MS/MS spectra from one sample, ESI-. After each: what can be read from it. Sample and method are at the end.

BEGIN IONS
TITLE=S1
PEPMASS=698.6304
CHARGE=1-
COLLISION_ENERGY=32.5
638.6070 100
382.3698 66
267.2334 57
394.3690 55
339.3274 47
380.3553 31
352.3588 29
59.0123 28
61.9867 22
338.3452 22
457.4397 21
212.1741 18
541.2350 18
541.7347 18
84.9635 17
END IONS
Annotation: Composition C42H84NO6-; not identified further. RT 3.5 min.

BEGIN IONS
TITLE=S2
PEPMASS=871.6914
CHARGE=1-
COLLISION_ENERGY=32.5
78.9575 100
168.0421 90 C4H11NO4P-
797.6546 79 C46H90N2O6P-
122.9837 3
96.9682 2
END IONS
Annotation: C49H96N2O8P-; most likely C47H93N2O6P as [M+CH3COO]-. No structure assigned. Class: Sphingolipids. RT 3.5 min.

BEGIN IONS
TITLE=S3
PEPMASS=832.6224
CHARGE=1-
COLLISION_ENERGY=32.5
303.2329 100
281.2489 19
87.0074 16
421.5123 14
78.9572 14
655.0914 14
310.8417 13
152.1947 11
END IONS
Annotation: Tentative composition C47H88NNaO7P-. This ion alone may not settle the call. RT 3.5 min.

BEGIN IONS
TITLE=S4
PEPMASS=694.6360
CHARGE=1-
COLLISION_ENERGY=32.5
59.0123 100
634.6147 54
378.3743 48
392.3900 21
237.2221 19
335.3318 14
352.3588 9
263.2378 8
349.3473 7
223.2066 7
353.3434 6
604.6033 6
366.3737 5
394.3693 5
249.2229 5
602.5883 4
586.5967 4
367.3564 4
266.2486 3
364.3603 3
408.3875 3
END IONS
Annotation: Composition C43H84NO5-; not identified further. RT 3.6 min.

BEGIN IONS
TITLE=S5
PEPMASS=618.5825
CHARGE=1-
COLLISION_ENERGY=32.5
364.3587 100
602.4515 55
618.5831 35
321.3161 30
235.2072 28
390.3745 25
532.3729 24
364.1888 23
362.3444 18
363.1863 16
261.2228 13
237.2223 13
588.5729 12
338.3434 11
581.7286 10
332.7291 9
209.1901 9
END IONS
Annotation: Composition C40H76NO3-; not identified further. RT 3.5 min.

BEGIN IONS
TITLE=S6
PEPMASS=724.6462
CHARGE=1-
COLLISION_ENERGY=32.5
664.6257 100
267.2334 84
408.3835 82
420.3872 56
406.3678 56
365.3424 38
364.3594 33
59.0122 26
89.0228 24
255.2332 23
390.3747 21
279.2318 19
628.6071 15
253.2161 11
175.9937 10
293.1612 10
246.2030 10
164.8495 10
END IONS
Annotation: Composition C44H86NO6-; not identified further. RT 3.5 min.

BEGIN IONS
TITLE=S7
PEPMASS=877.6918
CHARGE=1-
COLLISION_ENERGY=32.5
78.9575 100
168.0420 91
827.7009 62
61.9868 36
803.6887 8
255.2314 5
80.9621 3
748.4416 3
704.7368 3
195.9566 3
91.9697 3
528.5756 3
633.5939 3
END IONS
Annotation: Tentative composition C49H99ClN2O6P-. RT 3.6 min.

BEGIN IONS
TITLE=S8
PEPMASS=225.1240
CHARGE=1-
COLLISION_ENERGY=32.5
225.1245 100 C11H17N2O3- precursor
182.1177 30 C10H16NO2-
122.9775 4
87.0070 4
71.9905 4
115.9106 3
END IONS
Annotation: C11H17N2O3-; most likely C11H18N2O3 as [M-H]-. No structure assigned. Class: Diazines. A better scan would help confirm this. RT 3.5 min.
Structure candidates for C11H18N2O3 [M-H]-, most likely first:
- pentobarbital, CCCC(C)C1(CC)C(=O)NC(=O)NC1=O (0.24)
- Amobarbital, CCC1(CCC(C)C)C(=O)N=C(O)NC1=O (0.18)
- 5-ethyl-5-pentan-3-yl-1,3-diazinane-2,4,6-trione, CCC(CC)C1(CC)C(=O)NC(=O)NC1=O (0.05)
- 5-ethyl-5-pentyl-1,3-diazinane-2,4,6-trione, CCCCCC1(CC)C(=O)NC(=O)NC1=O (0.05)
- 5-butyl-5-propyl-1,3-diazinane-2,4,6-trione, CCCCC1(CCC)C(=O)NC(=O)NC1=O (0.03)
- not listed (0.45)

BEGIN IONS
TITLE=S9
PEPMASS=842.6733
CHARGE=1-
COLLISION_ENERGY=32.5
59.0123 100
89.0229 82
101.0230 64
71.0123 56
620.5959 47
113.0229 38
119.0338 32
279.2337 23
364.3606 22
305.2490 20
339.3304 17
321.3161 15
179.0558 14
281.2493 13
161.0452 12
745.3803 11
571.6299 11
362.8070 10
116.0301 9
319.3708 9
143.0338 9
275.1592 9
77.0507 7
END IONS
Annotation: Composition C48H92NO10-; not identified further. Some main peaks are unassigned, so the spectrum may be mixed. RT 3.5 min.

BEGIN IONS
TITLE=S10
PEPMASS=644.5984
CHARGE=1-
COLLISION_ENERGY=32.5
388.3588 100
390.3743 42 C26H48NO-
237.2221 32 C16H29O-
644.5991 29 C42H78NO3- precursor
263.2379 21 C18H31O-
363.3272 16
345.3158 14 C24H41O-
235.2065 13 C16H27O-
362.3431 12
347.3312 12 C24H43O-
596.5814 12
614.5873 12 C41H76NO2-
266.2498 9
261.2215 8 C18H29O-
404.3529 8 C26H46NO2-
612.5724 7 C41H74NO2-
364.3582 7 C24H46NO-
365.3431 5
406.3692 4 C26H48NO2-
237.2443 3
264.2331 3
268.2640 2
END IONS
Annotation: Composition C42H78NO3-; not identified further. Class: Sphingolipids. RT 3.5 min.

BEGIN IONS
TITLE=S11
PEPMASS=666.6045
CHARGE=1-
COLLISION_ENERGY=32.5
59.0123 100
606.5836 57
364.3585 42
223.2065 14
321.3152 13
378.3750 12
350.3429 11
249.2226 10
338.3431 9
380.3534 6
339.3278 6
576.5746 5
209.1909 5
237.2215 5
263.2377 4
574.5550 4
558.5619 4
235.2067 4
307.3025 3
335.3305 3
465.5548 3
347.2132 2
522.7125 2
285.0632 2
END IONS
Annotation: Composition C41H80NO5-; not identified further. RT 3.5 min.

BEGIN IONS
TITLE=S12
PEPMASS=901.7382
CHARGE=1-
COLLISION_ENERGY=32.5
78.9574 100
168.0420 88 C4H11NO4P-
827.7014 71 C48H96N2O6P-
122.9839 4
91.9703 4
END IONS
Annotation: Composition C51H102N2O8P-; not identified further. Class: Sphingolipids. RT 3.6 min.

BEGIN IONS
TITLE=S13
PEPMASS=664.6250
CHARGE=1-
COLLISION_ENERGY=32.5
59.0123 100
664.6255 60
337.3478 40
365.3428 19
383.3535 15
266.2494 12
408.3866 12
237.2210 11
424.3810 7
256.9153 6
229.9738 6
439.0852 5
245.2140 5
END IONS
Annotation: Composition C42H82NO4-; not identified further. RT 3.6 min.

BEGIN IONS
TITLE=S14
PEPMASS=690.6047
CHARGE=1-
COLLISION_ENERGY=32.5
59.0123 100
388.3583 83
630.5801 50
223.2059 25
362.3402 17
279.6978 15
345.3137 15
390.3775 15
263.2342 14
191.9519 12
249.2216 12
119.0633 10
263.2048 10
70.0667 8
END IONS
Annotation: Composition C43H80NO5-; not identified further. This ion alone may not settle the call. RT 3.5 min.

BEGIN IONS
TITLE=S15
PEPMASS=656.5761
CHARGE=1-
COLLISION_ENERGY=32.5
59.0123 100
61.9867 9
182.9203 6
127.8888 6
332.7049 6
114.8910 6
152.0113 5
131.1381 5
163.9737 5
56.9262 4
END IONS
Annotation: Composition C40H79ClNO3-; not identified further. This ion alone may not settle the call. Some main peaks are unassigned, so the spectrum may be mixed. RT 3.5 min.

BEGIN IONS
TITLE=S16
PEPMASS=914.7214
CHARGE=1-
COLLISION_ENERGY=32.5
281.2484 100 C18H33O2-
840.6878 13
279.2328 10 C18H31O2-
78.9575 6
255.2331 5 C16H31O2-
576.4422 4
821.2361 3
832.8385 3
426.0899 2
END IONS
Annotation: Tentatively the lipid PC O-42:2 (C50H98NO7P, [M+CH3COO]-). RT 3.6 min.

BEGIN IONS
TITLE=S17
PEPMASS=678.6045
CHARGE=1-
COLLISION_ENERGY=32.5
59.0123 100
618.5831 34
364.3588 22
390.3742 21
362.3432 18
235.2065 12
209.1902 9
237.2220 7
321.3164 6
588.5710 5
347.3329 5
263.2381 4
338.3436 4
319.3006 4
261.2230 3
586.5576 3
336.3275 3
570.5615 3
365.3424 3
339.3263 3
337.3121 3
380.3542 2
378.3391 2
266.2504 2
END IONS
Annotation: Composition C42H80NO5-; not identified further. RT 3.5 min.

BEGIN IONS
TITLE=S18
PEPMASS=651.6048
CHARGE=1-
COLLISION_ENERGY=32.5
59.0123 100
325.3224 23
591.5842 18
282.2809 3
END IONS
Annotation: Composition C40H79N2O4-; not identified further. Some main peaks are unassigned, so the spectrum may be mixed. RT 3.5 min.

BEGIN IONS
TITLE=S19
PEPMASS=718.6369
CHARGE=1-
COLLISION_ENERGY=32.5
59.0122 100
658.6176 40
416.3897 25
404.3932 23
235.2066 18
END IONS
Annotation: Tentative composition C45H84NO5-. This ion alone may not settle the call. RT 3.6 min.

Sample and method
Organism: Homo sapiens
Acquired on: Thermo Q Exactive Orbitrap
Study design: Untargeted lipidomics of whole blood from patients with maple syrup urine disease (MSUD), MSUD patients after liver transplantation, and healthy controls. The study asks how blood lipid profiles differ between these groups.
Extract: methanol
Clinical group: healthy control
Material: whole blood
Method: reversed-phase C18, negative mode
This injection: chromatography: Reversed phase; Phenomenex Kinetex C18 (30 x 2.1mm,1.7um)
Data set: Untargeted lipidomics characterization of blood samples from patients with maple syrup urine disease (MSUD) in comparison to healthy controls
